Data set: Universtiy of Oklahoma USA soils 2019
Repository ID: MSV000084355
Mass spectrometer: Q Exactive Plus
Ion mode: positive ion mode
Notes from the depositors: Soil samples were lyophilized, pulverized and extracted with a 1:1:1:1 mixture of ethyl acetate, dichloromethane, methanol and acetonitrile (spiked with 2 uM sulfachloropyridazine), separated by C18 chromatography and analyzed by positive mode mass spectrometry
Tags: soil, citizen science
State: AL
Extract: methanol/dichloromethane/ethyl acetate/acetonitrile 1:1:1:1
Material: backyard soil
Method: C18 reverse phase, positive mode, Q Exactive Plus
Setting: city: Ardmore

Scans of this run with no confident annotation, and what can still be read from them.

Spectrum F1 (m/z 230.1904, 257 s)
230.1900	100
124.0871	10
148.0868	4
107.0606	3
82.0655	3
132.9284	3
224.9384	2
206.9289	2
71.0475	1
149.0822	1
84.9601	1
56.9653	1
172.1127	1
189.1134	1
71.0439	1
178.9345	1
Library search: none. No formula scored well. Small ions: 172.1127 C12H14N+, 82.0655 C5H8N+.

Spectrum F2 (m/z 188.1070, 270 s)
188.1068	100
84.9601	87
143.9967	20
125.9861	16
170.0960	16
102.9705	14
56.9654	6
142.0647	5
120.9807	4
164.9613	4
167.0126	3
Ion C12H14NO+, likely [M+H]+ of C12H13NO; structure open. Much of the strong signal is not assigned to this ion.

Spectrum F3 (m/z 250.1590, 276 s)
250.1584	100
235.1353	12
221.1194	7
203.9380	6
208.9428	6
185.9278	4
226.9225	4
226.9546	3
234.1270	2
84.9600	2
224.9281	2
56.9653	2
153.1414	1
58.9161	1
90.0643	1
Tentative composition C18H20N+.

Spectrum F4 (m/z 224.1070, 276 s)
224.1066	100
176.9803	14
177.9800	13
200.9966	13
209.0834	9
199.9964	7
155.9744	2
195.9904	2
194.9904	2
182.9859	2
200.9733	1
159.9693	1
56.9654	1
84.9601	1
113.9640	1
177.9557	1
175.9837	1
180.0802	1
Tentative composition C15H14NO+.

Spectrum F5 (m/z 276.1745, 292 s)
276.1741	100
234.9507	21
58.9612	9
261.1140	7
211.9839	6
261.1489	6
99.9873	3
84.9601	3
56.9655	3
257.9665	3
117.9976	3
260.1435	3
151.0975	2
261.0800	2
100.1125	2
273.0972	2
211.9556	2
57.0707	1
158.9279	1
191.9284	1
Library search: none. No formula scored well. Small ions: 100.1125 C6H14N+, 57.0707 C4H9+.

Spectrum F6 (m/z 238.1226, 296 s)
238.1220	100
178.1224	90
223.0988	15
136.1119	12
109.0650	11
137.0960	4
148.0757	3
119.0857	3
Ion formula C16H16NO+; adduct and structure open.

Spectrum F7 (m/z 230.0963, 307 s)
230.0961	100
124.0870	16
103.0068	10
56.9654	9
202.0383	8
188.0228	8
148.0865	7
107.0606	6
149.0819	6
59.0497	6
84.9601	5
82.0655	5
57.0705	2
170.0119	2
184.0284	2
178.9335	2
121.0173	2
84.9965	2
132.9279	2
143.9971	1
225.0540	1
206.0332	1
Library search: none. No formula scored well. Small ions: 124.0870 C6H10N3+, 107.0606 C6H7N2+, 82.0655 C5H8N+, 59.0497 C3H7O+, 57.0705 C4H9+.

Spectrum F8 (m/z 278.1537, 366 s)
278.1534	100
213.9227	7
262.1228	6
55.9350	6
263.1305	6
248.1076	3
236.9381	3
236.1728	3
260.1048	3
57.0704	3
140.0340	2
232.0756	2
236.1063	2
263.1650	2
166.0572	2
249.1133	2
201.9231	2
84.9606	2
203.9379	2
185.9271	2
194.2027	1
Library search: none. No formula scored well. Losses from the precursor: C3H6 to 236.1063. Small ions: 57.0704 C4H9+.
